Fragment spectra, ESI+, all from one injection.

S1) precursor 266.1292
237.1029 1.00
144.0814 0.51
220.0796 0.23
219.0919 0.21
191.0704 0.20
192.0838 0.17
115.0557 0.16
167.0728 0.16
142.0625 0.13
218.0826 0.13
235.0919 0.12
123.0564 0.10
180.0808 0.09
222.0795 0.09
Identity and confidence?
Tentative formulas, best first: C16H16N3O+ (score 0.67, explains 59%). If right, neutral C16H15N3O, [M+H]+. If C16H16N3O+: peaks explained: 237.1029 C15H13N2O+, 219.0919 C15H11N2+, 180.0808 C13H10N+, 144.0814 C10H10N+, 123.0564 C6H7N2O+. Observed at 10.3 min.

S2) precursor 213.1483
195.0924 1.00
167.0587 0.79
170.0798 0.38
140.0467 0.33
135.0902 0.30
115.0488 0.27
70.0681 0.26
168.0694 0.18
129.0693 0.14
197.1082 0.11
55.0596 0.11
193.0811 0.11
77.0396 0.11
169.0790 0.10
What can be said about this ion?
Best ion formula, uncertain: C12H21O3+. This spectrum alone may not be enough to confirm it. Some main peaks are unassigned, so the spectrum may be mixed. Observed at 10.3 min.

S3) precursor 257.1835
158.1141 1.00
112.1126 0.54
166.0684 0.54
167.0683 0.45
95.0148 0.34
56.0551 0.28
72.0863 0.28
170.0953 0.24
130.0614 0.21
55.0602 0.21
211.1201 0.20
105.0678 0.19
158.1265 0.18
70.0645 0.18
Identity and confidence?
Fragments with one fitting formula: 70.0645 C4H8N+. Often a marker: 70.0645 (proline immonium); isomers are possible. Observed at 10.3 min.

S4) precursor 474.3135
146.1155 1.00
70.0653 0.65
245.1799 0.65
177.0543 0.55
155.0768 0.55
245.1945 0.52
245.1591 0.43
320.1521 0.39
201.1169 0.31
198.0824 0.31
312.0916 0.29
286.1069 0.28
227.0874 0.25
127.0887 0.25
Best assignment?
Fragments with one fitting formula: 70.0653 C4H8N+. Often a marker: 70.0653 (proline immonium); isomers are possible. Observed at 10.3 min.

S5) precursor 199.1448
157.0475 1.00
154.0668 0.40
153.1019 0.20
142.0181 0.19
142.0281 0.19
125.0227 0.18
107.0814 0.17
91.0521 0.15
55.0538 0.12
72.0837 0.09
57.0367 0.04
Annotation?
The ion is C10H19N2O2+. May be an in-source fragment. Some main peaks are unassigned, so the spectrum may be mixed. Observed at 10.3 min.

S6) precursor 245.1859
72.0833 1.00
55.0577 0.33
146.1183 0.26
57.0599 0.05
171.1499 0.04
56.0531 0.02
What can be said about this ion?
The ion is C12H25N2O3+. A better scan would help confirm this. Some main peaks are unassigned, so the spectrum may be mixed. Observed at 10.3 min.

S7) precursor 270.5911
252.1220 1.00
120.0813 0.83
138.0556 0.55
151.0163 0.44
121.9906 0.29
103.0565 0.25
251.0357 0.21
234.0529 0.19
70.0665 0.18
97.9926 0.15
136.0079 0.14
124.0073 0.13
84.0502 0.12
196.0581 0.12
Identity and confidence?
No annotation. Observed at 10.3 min.

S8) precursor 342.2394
229.1544 1.00 "C11H21N2O3+"
70.0673 0.58
197.1271 0.23 "C10H17N2O2+"
86.0980 0.19
342.2376 0.16 "C17H32N3O4+ (precursor)"
72.0832 0.12
84.0465 0.10
183.1489 0.09 "C10H19N2O+"
129.0656 0.07 "C5H9N2O2+"
118.0868 0.06 "C5H12NO2+"
211.1416 0.05
69.0725 0.04
116.0719 0.02
Annotation?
Likely formula C17H31N3O4 ([M+H]+, ion C17H32N3O4+). Observed at 10.3 min.
Possible structures for C17H31N3O4 [M+H]+ (probability): 24% diprotin A, CCC(C)C(N)C(=O)N1CCCC1C(=O)NC(C(=O)O)C(C)CC | 76% something else

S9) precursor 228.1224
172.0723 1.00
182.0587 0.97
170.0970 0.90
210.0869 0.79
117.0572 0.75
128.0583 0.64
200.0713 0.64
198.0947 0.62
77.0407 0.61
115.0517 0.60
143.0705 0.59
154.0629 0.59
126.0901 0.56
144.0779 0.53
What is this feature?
Best ion formula, uncertain: C11H18NO4+. Observed at 10.4 min.

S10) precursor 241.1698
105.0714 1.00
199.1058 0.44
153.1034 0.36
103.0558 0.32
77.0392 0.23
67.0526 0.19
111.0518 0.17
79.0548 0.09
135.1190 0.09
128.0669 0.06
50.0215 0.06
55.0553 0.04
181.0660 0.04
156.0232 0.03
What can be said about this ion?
Fragments with one fitting formula: 79.0548 C6H7+, 77.0392 C6H5+. Observed at 10.4 min.

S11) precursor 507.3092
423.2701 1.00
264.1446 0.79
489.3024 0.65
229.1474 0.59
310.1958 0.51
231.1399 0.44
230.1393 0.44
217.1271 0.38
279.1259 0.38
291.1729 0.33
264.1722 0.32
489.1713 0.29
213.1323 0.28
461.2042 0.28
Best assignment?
Tentative formulas, best first: C24H47N2O7S+ (score 0.11, explains 80%). Observed at 10.4 min.

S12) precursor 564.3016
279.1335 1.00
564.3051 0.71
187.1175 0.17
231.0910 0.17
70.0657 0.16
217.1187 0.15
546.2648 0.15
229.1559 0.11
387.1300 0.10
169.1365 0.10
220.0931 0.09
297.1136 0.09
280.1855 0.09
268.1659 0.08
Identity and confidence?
Fragments with one fitting formula: 70.0657 C4H8N+. Often a marker: 70.0657 (proline immonium); isomers are possible. Observed at 10.4 min.

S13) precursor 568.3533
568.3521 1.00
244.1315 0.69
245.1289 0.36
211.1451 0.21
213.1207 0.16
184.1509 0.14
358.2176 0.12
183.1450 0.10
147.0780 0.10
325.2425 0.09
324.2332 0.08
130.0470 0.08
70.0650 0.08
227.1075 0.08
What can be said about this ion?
Likely formula C27H46N6O7 ([M+H]+, ion C27H47N6O7+). What was isolated is the M+1 isotope of that ion. Observed at 10.4 min.

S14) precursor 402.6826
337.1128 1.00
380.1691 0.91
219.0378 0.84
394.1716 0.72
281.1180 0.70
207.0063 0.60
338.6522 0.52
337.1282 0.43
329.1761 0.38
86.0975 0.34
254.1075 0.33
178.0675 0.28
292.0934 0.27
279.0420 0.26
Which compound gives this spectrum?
Fragments with one fitting formula: 86.0975 C5H12N+. Often a marker: 86.0975 (leucine or isoleucine immonium); isomers are possible. Observed at 10.4 min.

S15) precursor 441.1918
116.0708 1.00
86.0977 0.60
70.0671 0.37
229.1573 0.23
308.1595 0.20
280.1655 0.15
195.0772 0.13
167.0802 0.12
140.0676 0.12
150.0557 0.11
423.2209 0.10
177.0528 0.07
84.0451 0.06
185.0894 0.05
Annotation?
Fragments with one fitting formula: 116.0708 C5H10NO2+, 86.0977 C5H12N+, 84.0451 C4H6NO+. Often a marker: 86.0977 (leucine or isoleucine immonium); isomers are possible. Observed at 10.4 min.

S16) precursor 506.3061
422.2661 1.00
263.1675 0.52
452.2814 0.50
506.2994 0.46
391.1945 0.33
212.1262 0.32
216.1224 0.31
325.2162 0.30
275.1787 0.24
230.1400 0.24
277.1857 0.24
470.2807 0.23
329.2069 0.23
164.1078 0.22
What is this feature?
Fragments with one fitting formula: 164.1078 C10H14NO+. Observed at 10.4 min.

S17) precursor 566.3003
327.2133 1.00 "C25H27+"
229.1539 0.46 "C11H21N2O3+"
326.2035 0.37 "C25H26+•"
230.1561 0.25
213.1246 0.22 "C10H17N2O3+"
326.2193 0.13 "C17H30N2O4+•"
482.1262 0.13
70.0682 0.12
548.2423 0.11
326.1819 0.09
241.0951 0.08
240.0854 0.08
548.1564 0.08
512.1293 0.07
What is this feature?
Best ion formula, uncertain: C35H40N3O4+. Observed at 10.4 min.
Possible structures for C35H39N3O4 [M+H]+ (probability): 13% CCC1CN2CCC1CC2C(OC(=O)NC(c1ccccc1)C(O)c1ccccc1)c1ccnc2ccc(OC)cc12 | 87% something else

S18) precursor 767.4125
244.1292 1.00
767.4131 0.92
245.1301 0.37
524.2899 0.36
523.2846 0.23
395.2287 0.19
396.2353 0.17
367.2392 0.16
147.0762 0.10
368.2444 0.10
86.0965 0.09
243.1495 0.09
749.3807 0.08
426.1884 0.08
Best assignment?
Likely formula C34H55N9O11 ([M+H]+, ion C34H56N9O11+). Likely class: Polypeptides. What was isolated is the M+1 isotope of that ion. Observed at 10.4 min.

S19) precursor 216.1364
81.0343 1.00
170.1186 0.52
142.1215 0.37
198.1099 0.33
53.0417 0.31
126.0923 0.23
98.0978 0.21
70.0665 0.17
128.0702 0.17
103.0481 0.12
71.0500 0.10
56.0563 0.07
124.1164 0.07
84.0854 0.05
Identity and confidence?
Fragments with one fitting formula: 170.1186 C9H16NO2+, 126.0923 C7H12NO+, 81.0343 C5H5O+, 71.0500 C4H7O+. Observed at 10.4 min.

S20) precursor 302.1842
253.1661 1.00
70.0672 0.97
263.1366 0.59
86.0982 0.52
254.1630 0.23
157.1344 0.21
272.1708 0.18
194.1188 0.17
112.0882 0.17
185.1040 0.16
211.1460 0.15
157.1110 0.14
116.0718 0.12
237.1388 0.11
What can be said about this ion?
Fragments with one fitting formula: 157.1344 C8H17N2O+, 116.0718 C5H10NO2+. Observed at 10.4 min.

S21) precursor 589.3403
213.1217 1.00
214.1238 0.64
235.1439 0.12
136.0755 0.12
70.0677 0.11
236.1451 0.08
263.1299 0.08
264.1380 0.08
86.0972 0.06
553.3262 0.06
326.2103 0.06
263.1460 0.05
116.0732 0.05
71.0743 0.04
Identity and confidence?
Likely formula C30H45N5O7 ([M+H]+, ion C30H46N5O7+). What was isolated is the M+1 isotope of that ion. Observed at 10.4 min.

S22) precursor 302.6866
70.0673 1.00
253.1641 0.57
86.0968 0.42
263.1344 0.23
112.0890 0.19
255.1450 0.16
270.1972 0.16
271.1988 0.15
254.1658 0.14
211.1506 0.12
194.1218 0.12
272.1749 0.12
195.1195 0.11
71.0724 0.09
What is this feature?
Fragments with one fitting formula: 86.0968 C5H12N+. Often a marker: 86.0968 (leucine or isoleucine immonium); isomers are possible. Observed at 10.5 min.

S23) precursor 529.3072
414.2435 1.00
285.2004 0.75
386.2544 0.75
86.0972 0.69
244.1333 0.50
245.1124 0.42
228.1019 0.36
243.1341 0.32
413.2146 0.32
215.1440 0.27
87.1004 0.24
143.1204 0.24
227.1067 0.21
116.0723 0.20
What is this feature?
Likely formula C24H41N5O8 ([M+H]+, ion C24H42N5O8+). What was isolated is the M+1 isotope of that ion. Observed at 10.5 min.

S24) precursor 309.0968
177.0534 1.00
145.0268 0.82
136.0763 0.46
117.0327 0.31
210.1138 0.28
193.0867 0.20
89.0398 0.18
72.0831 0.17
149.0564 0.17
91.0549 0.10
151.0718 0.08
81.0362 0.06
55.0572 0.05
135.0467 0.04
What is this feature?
Neutral losses: C5H8O4 to 177.0534. Fragments with one fitting formula: 136.0763 C8H10NO+, 91.0549 C7H7+, 89.0398 C7H5+. Often a marker: 136.0763 (tyrosine immonium); isomers are possible. Observed at 10.5 min.

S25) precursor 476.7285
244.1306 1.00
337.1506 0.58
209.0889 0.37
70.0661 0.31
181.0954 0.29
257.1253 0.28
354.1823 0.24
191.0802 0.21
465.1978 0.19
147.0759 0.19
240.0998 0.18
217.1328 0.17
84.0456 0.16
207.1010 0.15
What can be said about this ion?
Fragments with one fitting formula: 147.0759 C5H11N2O3+, 84.0456 C4H6NO+, 70.0661 C4H8N+. Often a marker: 84.0456 (glutamate or glutamine fragment), 70.0661 (proline immonium); isomers are possible. Observed at 10.5 min.

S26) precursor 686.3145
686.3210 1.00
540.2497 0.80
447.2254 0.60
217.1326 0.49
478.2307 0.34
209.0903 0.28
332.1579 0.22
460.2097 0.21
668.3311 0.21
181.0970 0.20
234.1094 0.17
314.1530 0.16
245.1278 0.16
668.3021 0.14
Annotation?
Neutral losses: H2O to 668.3021. Observed at 10.5 min.

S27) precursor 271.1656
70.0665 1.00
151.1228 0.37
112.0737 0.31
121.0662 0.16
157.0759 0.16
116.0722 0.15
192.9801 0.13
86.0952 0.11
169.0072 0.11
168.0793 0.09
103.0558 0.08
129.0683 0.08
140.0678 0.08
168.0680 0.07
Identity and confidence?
The ion is C13H23N2O4+. A better scan would help confirm this. Observed at 10.5 min.

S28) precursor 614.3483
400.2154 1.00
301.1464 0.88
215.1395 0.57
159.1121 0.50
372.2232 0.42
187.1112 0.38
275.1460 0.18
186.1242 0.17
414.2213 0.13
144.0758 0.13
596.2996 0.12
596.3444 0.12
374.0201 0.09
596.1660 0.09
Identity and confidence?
Fragments with one fitting formula: 144.0758 C5H10N3O2+. Observed at 10.5 min.

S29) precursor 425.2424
197.1285 1.00 "C10H17N2O2+"
70.0672 0.66
169.1316 0.60
310.2133 0.58 "C16H28N3O3+"
183.1507 0.46
211.1436 0.32 "C11H19N2O2+"
215.1408 0.26 "C13H17N3+•"
326.2097 0.21
86.0975 0.21 "C5H12N+"
229.1556 0.17 "C11H21N2O3+"
116.0722 0.13
72.0822 0.10
407.2694 0.08
379.1340 0.07
Identity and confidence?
Best ion formula, uncertain: C20H33N4O6+. Observed at 10.5 min.

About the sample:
Source given for the study: vinegar
Acquired on: Agilent 5977B,  TripleTOF5600
Run details: material: commercial vinegar
Data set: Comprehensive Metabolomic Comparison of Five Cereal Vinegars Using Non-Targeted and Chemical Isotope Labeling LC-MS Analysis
